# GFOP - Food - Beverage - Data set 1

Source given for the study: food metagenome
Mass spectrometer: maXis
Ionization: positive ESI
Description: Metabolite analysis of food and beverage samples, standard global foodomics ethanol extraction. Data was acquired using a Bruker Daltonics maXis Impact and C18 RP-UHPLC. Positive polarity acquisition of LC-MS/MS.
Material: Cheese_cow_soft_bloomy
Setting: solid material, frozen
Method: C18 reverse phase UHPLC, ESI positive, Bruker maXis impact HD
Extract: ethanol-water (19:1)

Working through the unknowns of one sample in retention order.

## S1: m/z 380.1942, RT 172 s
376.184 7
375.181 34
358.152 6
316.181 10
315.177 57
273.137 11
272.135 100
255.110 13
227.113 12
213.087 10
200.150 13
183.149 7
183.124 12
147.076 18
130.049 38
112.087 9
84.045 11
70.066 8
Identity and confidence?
Low-mass fragments fit 147.076 C5H11N2O3+, 130.049 C5H8NO3+, 112.087 C5H10N3+, 84.045 C4H6NO+, 70.066 C4H8N+. No formula scored well. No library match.

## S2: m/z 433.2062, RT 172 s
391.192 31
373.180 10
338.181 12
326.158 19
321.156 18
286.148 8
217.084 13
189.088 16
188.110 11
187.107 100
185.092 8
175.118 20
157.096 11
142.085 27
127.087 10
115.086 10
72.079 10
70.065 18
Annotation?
Ion formula probably C19H30N4NaO6+. Another ion of the same compound would help confirm this.
Peak assignments: 326.158: C14H25NNaO6+ | 217.084: C11H14NaO3+ | 189.088: C10H14NaO2+ | 187.107: C8H15N2O3+ | 185.092: C8H13N2O3+ | 157.096: C5H14N2NaO2+ | 127.087: C6H11N2O+ | 70.065: C4H8N+

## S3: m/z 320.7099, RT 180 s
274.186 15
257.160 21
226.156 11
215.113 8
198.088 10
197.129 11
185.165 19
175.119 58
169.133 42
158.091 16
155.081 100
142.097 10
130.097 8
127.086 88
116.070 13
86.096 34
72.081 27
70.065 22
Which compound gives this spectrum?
Low-mass fragments fit 116.070 C5H10NO2+, 86.096 C5H12N+, 72.081 C4H10N+, 70.065 C4H8N+. Possible markers: 86.096 (leucine or isoleucine immonium), 70.065 (proline immonium). No formula scored well. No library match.

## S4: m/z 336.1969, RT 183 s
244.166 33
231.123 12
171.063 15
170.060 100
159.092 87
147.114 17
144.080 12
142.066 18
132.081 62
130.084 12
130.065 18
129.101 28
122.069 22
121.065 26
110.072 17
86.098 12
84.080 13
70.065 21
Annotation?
Low-mass fragments fit 159.092 C10H11N2+, 142.066 C10H8N+, 132.081 C9H10N+, 130.065 C9H8N+, 84.080 C5H10N+, 70.065 C4H8N+. Possible markers: 159.092 (tryptophan immonium), 130.065 (indole methylene), 70.065 (proline immonium). No formula scored well. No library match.

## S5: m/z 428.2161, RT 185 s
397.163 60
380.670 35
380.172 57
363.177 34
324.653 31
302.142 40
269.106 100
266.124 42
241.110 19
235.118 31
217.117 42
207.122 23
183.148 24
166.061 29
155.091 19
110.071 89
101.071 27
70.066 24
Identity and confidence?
Low-mass fragments fit 110.071 C5H8N3+, 101.071 C4H9N2O+, 70.066 C4H8N+. Possible markers: 110.071 (histidine immonium), 70.066 (proline immonium). No formula scored well. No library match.

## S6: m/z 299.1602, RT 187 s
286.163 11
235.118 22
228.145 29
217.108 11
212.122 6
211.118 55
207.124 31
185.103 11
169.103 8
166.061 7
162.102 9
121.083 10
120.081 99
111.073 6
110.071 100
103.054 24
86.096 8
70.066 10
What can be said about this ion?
Ion formula probably C14H23N2O5+. Another ion of the same compound would help confirm this.

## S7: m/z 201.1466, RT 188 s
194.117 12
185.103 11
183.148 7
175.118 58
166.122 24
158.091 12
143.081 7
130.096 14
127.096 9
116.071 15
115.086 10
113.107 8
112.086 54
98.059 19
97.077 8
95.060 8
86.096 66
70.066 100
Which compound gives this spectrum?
Low-mass fragments fit 143.081 C6H11N2O2+, 112.086 C5H10N3+. No formula scored well. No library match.

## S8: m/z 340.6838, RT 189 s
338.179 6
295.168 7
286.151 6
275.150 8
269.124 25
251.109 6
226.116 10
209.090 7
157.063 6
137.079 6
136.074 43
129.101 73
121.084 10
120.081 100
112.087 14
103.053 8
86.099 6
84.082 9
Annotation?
Low-mass fragments fit 120.081 C8H10N+. Possible markers: 120.081 (phenylalanine immonium). No formula scored well. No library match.

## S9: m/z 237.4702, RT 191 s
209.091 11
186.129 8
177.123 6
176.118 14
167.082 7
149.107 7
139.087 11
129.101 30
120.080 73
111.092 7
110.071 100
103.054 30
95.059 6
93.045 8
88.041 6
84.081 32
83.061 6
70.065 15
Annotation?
No formula scored well. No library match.

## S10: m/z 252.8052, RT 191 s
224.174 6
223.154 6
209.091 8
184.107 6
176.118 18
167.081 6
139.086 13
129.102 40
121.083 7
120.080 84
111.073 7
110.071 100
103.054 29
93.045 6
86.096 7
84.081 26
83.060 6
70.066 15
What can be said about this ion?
No formula scored well. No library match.

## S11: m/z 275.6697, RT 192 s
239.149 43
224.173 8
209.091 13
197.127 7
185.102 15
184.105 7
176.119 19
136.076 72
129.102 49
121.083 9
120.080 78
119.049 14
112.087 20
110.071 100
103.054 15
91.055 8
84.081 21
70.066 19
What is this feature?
Low-mass fragments fit 70.066 C4H8N+. Possible markers: 70.066 (proline immonium). No formula scored well. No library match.

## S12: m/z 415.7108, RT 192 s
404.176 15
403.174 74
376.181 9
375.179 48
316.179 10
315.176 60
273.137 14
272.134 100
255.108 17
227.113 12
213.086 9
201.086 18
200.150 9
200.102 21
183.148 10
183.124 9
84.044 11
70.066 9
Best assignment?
Low-mass fragments fit 84.044 C4H6NO+, 70.066 C4H8N+. No formula scored well. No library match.

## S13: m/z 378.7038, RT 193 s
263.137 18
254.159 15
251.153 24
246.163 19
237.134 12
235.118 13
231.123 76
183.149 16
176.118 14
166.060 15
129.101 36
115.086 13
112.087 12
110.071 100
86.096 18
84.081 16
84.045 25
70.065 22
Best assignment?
Low-mass fragments fit 115.086 C5H11N2O+, 112.087 C5H10N3+, 110.071 C5H8N3+, 86.096 C5H12N+, 84.081 C5H10N+, 84.045 C4H6NO+, 70.065 C4H8N+. Possible markers: 110.071 (histidine immonium), 86.096 (leucine or isoleucine immonium), 84.081 (lysine or pipecolate immonium). No formula scored well. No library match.

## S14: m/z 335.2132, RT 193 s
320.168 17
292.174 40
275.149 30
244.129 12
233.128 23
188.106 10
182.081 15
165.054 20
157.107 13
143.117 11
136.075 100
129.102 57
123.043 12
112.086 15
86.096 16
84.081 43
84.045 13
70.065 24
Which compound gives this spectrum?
Low-mass fragments fit 112.086 C5H10N3+, 86.096 C5H12N+, 84.081 C5H10N+, 84.045 C4H6NO+, 70.065 C4H8N+. Possible markers: 86.096 (leucine or isoleucine immonium), 84.081 (lysine or pipecolate immonium), 70.065 (proline immonium). No formula scored well. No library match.

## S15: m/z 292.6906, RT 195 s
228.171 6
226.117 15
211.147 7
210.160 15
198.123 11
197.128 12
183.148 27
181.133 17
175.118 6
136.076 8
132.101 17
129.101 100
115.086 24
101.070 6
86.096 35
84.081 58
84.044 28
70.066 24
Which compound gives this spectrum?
Low-mass fragments fit 86.096 C5H12N+, 84.081 C5H10N+, 84.044 C4H6NO+, 70.066 C4H8N+. Possible markers: 86.096 (leucine or isoleucine immonium), 84.081 (lysine or pipecolate immonium), 84.044 (glutamate or glutamine fragment). No formula scored well. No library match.

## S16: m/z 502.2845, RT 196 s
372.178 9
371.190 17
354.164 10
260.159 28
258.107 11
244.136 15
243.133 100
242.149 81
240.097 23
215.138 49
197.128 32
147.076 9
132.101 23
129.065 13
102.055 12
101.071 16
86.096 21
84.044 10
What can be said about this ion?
Low-mass fragments fit 147.076 C5H11N2O3+, 129.065 C5H9N2O2+, 102.055 C4H8NO2+, 101.071 C4H9N2O+, 86.096 C5H12N+, 84.044 C4H6NO+. Possible markers: 86.096 (leucine or isoleucine immonium). No formula scored well. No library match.

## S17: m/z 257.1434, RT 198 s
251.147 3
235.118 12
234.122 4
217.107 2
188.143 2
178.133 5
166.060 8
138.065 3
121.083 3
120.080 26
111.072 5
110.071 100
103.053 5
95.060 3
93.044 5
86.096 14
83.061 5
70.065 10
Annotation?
Low-mass fragments fit 120.080 C8H10N+, 110.071 C5H8N3+, 93.044 C5H5N2+, 86.096 C5H12N+, 83.061 C4H7N2+, 70.065 C4H8N+. Possible markers: 120.080 (phenylalanine immonium), 110.071 (histidine immonium). Ranked ion formulas (unconfirmed): C11H21N4OS+ (56% of fragment height). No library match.

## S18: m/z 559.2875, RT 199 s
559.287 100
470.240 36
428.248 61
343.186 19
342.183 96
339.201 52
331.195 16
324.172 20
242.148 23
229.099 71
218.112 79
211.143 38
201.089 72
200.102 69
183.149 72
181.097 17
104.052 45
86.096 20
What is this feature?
Low-mass fragments fit 86.096 C5H12N+. Possible markers: 86.096 (leucine or isoleucine immonium). No formula scored well. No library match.

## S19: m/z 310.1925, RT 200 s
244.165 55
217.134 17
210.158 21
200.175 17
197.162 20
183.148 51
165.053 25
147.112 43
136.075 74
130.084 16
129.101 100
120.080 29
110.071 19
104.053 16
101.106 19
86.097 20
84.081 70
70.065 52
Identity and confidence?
Low-mass fragments fit 110.071 C5H8N3+, 86.097 C5H12N+, 84.081 C5H10N+, 70.065 C4H8N+. Possible markers: 110.071 (histidine immonium), 86.097 (leucine or isoleucine immonium), 84.081 (lysine or pipecolate immonium). No formula scored well. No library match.

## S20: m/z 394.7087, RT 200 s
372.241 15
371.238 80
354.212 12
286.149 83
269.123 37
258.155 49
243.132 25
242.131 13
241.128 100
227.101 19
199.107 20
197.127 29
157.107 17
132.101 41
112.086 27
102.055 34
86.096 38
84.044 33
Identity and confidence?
Low-mass fragments fit 112.086 C5H10N3+, 102.055 C4H8NO2+, 86.096 C5H12N+, 84.044 C4H6NO+. Possible markers: 86.096 (leucine or isoleucine immonium), 84.044 (glutamate or glutamine fragment). No formula scored well. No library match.

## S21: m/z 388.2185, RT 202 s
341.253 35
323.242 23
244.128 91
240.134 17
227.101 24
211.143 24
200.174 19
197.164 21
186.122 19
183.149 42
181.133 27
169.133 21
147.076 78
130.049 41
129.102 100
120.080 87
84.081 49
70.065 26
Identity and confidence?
Low-mass fragments fit 84.081 C5H10N+, 70.065 C4H8N+. Possible markers: 84.081 (lysine or pipecolate immonium), 70.065 (proline immonium). No formula scored well. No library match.

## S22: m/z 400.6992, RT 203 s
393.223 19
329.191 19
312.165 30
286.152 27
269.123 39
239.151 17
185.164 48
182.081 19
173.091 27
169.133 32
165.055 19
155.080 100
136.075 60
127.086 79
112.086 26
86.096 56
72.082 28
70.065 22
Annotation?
Low-mass fragments fit 173.091 C7H13N2O3+, 86.096 C5H12N+, 70.065 C4H8N+. Possible markers: 86.096 (leucine or isoleucine immonium), 70.065 (proline immonium). No formula scored well. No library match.

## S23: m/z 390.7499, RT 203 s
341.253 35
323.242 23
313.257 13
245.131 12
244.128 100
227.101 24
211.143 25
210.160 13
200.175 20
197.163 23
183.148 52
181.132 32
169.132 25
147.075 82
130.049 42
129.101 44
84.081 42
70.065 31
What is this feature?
Low-mass fragments fit 84.081 C5H10N+, 70.065 C4H8N+. Possible markers: 84.081 (lysine or pipecolate immonium), 70.065 (proline immonium). No formula scored well. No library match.

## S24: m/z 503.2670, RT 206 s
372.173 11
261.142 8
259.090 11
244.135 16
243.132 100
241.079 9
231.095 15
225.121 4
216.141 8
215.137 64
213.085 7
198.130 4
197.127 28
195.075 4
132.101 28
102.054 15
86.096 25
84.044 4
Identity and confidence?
Low-mass fragments fit 102.054 C4H8NO2+, 86.096 C5H12N+. Possible markers: 86.096 (leucine or isoleucine immonium). No formula scored well. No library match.

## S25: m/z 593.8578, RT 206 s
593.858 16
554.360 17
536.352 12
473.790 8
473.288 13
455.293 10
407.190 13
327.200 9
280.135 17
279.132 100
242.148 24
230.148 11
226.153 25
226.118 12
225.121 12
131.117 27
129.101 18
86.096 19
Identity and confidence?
Low-mass fragments fit 86.096 C5H12N+. Possible markers: 86.096 (leucine or isoleucine immonium). No formula scored well. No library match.
